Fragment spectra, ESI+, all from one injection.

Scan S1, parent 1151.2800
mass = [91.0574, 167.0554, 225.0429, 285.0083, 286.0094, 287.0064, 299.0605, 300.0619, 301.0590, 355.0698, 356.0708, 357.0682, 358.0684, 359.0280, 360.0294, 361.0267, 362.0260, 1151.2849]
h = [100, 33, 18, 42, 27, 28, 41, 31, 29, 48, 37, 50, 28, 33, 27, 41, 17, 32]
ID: No confident match or formula. It comes off at 11.8 min.

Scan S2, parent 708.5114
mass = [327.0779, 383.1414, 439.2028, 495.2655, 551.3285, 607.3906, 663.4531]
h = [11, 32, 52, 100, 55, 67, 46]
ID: Unassigned. It comes off at 12.2 min.

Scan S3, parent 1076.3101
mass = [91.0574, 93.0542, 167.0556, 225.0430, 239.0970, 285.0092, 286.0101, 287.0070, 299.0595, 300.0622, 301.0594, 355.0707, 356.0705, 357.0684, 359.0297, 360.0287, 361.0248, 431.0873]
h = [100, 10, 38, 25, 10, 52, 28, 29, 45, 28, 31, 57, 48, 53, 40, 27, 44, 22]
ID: Fragments with one fitting formula: 93.0542 C3H9O3+. It comes off at 12.2 min.

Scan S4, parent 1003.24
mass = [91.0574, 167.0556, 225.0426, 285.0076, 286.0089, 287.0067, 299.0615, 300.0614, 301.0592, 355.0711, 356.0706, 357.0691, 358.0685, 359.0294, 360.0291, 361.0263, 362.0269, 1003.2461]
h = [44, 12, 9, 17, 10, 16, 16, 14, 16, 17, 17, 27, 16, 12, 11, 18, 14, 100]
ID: No annotation. It comes off at 12.3 min.

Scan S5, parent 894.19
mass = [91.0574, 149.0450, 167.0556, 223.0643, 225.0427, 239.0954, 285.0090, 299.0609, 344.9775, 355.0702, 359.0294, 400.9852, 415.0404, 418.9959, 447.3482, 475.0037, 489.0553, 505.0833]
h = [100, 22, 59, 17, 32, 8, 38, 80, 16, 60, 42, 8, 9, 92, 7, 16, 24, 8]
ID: Reads as siloxane background ion. It comes off at 12.3 min.

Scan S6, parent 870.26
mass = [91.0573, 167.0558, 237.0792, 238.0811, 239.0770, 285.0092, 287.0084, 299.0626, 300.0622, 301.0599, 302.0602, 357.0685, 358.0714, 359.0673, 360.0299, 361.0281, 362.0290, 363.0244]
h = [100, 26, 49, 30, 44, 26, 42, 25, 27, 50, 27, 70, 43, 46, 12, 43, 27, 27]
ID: No confident match or formula. It comes off at 12.4 min.

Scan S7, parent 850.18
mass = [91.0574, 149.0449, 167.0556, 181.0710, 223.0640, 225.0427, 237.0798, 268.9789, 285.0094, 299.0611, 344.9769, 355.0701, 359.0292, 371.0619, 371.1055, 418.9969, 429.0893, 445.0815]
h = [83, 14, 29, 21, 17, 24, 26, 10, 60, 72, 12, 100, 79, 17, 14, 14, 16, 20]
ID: Reads as siloxane background ion. It comes off at 12.7 min.

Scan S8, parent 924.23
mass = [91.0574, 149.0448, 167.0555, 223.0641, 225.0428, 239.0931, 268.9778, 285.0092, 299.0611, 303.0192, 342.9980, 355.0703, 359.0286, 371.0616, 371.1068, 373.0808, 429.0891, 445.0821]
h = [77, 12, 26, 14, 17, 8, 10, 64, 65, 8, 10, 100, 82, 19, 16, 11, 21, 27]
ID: Reads as siloxane background ion. It comes off at 12.7 min.

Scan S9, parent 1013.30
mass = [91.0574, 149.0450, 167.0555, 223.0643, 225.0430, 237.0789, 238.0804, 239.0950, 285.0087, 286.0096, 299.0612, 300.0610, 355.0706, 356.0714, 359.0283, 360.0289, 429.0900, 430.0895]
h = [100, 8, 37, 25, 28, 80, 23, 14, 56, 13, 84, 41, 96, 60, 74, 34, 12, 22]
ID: Reads as siloxane background ion. It comes off at 12.8 min.

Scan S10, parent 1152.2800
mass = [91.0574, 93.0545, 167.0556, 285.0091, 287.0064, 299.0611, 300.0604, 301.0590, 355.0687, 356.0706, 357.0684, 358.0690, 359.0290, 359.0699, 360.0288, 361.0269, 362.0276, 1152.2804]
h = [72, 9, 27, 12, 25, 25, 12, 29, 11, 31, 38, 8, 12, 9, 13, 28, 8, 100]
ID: Fragments with one fitting formula: 93.0545 C3H9O3+. It comes off at 12.8 min.

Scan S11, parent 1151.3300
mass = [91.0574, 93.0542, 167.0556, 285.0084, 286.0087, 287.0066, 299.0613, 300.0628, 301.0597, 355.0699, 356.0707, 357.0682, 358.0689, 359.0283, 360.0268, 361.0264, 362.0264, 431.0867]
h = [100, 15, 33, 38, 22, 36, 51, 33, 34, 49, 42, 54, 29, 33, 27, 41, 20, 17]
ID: Fragments with one fitting formula: 93.0542 C3H9O3+. It comes off at 13.0 min.

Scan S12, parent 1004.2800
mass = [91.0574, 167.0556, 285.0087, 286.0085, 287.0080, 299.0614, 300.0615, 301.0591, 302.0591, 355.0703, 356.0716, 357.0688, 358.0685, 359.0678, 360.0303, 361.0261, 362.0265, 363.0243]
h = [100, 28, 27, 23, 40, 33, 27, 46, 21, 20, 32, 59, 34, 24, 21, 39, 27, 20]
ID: No confident match or formula. It comes off at 13.0 min.

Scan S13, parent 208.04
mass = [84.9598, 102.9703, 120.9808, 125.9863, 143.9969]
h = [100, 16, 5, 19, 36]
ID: Reads as calcium adduct ion (CaC7H10N3O2+). It comes off at 13.2 min.

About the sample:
Source given for the study: environmental samples
Instrument: Q Exactive
Preparation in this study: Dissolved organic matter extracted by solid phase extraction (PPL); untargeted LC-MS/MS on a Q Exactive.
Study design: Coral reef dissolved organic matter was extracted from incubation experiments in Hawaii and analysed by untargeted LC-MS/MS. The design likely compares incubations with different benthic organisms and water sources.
Sample metadata: material: coral reef dissolved organic matter (PPL extract); setting: coral reef incubation experiment; extract: solid phase extraction PPL
Project: Coral reef DOM - REACTOME Hawaii 2017
